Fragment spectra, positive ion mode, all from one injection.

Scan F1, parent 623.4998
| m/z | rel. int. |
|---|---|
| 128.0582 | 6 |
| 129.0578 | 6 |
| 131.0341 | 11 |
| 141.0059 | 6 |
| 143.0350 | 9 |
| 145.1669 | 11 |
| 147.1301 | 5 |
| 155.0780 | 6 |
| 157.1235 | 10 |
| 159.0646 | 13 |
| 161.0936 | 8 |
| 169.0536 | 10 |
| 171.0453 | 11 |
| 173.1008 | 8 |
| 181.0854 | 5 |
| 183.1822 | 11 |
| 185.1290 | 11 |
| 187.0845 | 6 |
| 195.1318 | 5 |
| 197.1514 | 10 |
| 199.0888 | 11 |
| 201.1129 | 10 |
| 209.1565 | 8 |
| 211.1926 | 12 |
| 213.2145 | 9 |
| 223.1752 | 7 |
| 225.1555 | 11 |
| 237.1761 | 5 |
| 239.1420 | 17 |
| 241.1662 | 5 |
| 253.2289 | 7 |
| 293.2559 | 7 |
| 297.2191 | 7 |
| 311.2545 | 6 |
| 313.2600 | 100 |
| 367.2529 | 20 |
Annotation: The ion is C41H67O4+. This scan alone may not settle the call. Much of the strong signal is not assigned to this ion. RT 51.9 min.

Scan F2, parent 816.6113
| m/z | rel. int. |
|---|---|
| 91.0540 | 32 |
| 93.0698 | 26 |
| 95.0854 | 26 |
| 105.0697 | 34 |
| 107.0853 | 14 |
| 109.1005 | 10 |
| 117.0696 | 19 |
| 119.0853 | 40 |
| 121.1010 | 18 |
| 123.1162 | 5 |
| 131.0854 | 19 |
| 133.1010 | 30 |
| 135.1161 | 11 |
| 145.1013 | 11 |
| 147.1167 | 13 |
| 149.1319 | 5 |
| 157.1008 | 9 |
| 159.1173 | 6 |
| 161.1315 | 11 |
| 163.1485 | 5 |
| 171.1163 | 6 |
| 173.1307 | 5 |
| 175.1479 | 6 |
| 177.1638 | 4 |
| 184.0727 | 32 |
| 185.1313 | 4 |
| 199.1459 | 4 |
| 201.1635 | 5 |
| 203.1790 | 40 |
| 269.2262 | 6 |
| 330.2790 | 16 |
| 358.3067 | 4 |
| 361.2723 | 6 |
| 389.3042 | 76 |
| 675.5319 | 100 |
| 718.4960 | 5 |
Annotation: Low-mass fragments fit 171.1163 C13H15+, 163.1485 C12H19+, 161.1315 C12H17+, 157.1008 C12H13+, 149.1319 C11H17+, 147.1167 C11H15+, 145.1013 C11H13+, 135.1161 C10H15+, 133.1010 C10H13+, 131.0854 C10H11+, 121.1010 C9H13+, 119.0853 C9H11+, 117.0696 C9H9+, 109.1005 C8H13+, 107.0853 C8H11+, 105.0697 C8H9+, 95.0854 C7H11+, 93.0698 C7H9+, 91.0540 C7H7+. Often a marker: 91.0540 (benzyl or tropylium); isomers are possible. RT 52.8 min.

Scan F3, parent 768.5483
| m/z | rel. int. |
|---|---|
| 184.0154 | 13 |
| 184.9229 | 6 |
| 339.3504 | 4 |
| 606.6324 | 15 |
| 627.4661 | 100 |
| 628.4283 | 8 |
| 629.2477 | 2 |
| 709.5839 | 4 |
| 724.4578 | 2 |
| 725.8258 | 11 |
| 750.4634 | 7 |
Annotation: Tentative composition C41H80NNaO8P+. RT 55.8 min.

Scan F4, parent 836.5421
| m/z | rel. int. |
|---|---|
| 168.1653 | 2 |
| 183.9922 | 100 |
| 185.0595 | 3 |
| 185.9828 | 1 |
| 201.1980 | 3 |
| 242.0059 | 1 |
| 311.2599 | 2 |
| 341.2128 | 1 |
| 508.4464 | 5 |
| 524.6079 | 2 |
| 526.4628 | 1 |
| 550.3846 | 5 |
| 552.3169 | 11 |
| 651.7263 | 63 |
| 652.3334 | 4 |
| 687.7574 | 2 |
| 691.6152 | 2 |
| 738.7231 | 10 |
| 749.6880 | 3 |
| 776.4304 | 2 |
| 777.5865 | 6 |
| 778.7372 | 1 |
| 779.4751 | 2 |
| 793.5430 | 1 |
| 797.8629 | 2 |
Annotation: Tentative composition C46H79NO10P+. This scan alone may not settle the call. (p = 0.71). RT 56.0 min.
Peak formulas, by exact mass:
  550.3846 = C28H57NO7P+
  508.4464 = C28H63NO4P+
  183.9922 = C7H5O4P+•

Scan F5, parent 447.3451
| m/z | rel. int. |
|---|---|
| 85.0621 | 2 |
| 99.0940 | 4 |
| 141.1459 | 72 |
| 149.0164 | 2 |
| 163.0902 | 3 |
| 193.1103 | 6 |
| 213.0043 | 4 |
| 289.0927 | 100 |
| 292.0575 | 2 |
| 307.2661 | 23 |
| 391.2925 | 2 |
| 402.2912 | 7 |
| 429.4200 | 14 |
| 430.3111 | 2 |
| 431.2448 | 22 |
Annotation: Tentative composition C28H47O4+. This scan alone may not settle the call. Much of the strong signal is not assigned to this ion. RT 53.0 min.

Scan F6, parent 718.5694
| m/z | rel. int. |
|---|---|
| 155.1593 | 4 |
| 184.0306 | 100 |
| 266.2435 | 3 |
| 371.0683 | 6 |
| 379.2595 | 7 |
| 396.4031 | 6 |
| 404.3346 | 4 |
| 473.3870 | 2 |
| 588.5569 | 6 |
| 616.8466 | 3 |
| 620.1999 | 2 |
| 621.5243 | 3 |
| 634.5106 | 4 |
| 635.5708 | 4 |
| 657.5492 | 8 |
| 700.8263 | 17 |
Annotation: Tentatively the lipid PC O-32:1 (C40H80NO7P, [M+H]+). This scan alone may not settle the call. (p = 0.54). RT 53.1 min.
Peak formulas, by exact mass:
  379.2595 = C19H40O5P+

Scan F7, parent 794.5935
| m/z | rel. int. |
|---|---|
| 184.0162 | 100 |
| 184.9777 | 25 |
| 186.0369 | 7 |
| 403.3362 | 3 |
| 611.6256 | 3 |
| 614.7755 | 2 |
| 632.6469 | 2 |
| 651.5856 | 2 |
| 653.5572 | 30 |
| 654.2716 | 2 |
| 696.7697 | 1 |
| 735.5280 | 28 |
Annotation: Tentatively the lipid PC 38:4 (C46H84NO8P, [M+H-H2O]+). The selected precursor is its M+2 isotope peak. (p = 0.59). RT 53.3 min.

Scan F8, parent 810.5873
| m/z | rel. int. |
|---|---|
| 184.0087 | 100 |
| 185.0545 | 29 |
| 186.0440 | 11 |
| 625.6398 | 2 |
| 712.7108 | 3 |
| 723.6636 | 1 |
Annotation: Tentative composition C46H83NO8P+. The selected precursor is its M+2 isotope peak. RT 51.9 min.

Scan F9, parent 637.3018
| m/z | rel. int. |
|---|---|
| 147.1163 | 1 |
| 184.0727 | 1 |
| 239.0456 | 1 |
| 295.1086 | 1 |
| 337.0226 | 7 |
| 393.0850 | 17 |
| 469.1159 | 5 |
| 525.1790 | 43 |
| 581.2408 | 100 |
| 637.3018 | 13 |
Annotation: [M+H]+ of C33H50O8P2; best candidate, uncertain: CC(C)(C)c1ccc(OP2(=O)OCC3(CO2)COP(=O)(Oc2ccc(C(C)(C)C)cc2C(C)(C)C)OC3)c(C(C)(C)C)c1. This scan alone may not settle the call. (p = 0.59). RT 51.0 min.
Ranked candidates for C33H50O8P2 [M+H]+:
  CC(C)(C)c1ccc(OP2(=O)OCC3(CO2)COP(=O)(Oc2ccc(C(C)(C)C)cc2C(C)(C)C)OC3)c(C(C)(C)C)c1, p=0.59
  none of these, p=0.41
Peak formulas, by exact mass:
  637.3018 = precursor
  581.2408 = C29H43O8P2+ (C4H8 lost)
  525.1790 = C25H35O8P2+
  469.1159 = C21H27O8P2+
  393.0850 = C15H23O8P2+
  337.0226 = C11H15O8P2+

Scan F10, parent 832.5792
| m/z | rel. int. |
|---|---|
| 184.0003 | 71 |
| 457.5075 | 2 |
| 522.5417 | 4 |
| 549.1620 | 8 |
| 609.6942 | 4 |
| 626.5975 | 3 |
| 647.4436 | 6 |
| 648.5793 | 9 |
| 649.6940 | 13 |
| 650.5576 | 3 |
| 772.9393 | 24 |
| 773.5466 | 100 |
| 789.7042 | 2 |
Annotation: Tentative composition C46H84NNaO8P+. This scan alone may not settle the call. (p = 0.70). RT 52.2 min.
Peak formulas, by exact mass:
  647.4436 = C38H64O6P+

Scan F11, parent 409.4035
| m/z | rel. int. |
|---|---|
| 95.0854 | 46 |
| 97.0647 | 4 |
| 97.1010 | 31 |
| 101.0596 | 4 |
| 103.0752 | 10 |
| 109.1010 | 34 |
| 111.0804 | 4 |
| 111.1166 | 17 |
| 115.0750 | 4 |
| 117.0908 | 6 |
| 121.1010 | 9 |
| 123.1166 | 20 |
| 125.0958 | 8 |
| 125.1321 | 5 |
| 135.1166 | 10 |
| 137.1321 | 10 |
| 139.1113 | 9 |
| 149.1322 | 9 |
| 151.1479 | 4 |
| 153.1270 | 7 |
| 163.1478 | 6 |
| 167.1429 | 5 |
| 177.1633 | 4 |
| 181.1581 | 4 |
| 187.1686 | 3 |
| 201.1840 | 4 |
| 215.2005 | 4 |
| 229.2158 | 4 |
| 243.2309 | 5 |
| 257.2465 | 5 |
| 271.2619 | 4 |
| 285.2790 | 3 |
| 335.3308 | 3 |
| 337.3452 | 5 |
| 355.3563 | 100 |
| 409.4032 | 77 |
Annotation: Ranked ion formulas (unconfirmed): C27H53O2+ 0.65. The first would be C27H52O2 as [M+H]+. If C27H53O2+: peaks explained: 355.3563 C23H47O2+, 337.3452 C23H45O+, 257.2465 C16H33O2+, 243.2309 C15H31O2+, 215.2005 C13H27O2+, 201.1840 C12H25O2+, 181.1581 C12H21O+, 177.1633 C13H21+, 167.1429 C11H19O+, 163.1478 C12H19+, 153.1270 C10H17O+, 151.1479 C11H19+, 149.1322 C11H17+, 139.1113 C9H15O+, 137.1321 C10H17+, 135.1166 C10H15+, 125.1321 C9H17+, 125.0958 C8H13O+, 123.1166 C9H15+, 121.1010 C9H13+, 117.0908 C6H13O2+, 111.1166 C8H15+, 109.1010 C8H13+, 103.0752 C5H11O2+, 97.1010 C7H13+, 95.0854 C7H11+. RT 56.0 min.

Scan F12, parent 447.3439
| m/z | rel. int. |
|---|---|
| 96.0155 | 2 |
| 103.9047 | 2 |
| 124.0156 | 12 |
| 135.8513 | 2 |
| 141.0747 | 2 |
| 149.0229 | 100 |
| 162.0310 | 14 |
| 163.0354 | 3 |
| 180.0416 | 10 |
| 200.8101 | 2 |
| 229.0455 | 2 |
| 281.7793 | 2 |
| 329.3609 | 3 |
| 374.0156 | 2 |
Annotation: [M+H]+ of C28H46O4; a weak lead is Didecyl phthalate, CCCCCCCCCCOC(=O)c1ccccc1C(=O)OCCCCCCCCCC or something close to it. (p = 0.53). RT 55.7 min.
Peak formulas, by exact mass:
  162.0310 = C9H6O3+•
  149.0229 = C8H5O3+
  124.0156 = C6H4O3+•

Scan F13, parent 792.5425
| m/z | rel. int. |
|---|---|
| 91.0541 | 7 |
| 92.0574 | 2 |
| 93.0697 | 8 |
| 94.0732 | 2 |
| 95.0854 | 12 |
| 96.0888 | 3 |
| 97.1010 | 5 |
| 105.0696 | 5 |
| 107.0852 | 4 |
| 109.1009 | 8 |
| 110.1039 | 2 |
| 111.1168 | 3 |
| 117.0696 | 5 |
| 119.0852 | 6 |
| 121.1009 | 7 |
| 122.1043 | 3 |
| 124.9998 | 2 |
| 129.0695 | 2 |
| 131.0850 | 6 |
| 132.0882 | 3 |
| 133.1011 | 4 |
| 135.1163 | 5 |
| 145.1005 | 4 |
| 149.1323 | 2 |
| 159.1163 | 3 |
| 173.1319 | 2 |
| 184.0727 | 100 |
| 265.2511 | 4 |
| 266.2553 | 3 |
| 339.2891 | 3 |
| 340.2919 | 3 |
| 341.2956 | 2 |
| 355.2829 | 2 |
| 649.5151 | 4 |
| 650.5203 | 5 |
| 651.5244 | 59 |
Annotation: Mass differences fit C2H8NO4P to 651.5244. Low-mass fragments fit 131.0850 C10H11+, 121.1009 C9H13+, 119.0852 C9H11+, 117.0696 C9H9+, 109.1009 C8H13+, 105.0696 C8H9+, 95.0854 C7H11+, 93.0697 C7H9+, 91.0541 C7H7+. RT 52.3 min.

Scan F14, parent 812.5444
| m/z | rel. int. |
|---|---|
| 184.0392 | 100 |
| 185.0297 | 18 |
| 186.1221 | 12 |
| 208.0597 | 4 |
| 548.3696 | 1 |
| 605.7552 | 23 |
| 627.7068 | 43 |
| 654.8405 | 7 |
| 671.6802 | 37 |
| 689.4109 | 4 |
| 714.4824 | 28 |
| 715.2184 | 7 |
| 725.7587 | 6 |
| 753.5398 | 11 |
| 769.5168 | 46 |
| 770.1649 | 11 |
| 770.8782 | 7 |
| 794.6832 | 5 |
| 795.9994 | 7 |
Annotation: Tentative composition C44H79NO10P+. This scan alone may not settle the call. RT 53.4 min.

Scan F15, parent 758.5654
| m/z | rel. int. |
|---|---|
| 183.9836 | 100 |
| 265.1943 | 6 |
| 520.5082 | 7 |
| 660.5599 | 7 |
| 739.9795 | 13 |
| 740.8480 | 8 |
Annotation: Tentative composition C42H81NO8P+. This scan alone may not settle the call. Much of the strong signal is not assigned to this ion. RT 51.0 min.

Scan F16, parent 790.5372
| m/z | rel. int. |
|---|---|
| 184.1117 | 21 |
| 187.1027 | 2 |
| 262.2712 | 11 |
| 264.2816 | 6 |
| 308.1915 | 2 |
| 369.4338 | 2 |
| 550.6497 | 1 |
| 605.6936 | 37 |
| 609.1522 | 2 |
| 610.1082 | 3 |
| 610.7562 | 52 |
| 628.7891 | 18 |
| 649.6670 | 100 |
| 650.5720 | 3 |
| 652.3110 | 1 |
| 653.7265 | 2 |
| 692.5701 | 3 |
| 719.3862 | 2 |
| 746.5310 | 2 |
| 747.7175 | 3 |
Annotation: Tentative composition C45H77NO8P+. This scan alone may not settle the call. Much of the strong signal is not assigned to this ion. RT 53.3 min.

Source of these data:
Organism or sample type: Mus musculus
Acquired on: LTQ Orbitrap Velos
Study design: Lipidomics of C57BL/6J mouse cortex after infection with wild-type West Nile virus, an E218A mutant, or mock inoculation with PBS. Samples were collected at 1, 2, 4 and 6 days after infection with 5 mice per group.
Sample: treatment: West Nile virus E218A mutant; extract: MPLEx chloroform/methanol, lipid phase; method: LC-MS/MS lipidomics, positive mode, C18 150 mm; material: brain cortex; time: 4 days; strain: C57BL/6J
Data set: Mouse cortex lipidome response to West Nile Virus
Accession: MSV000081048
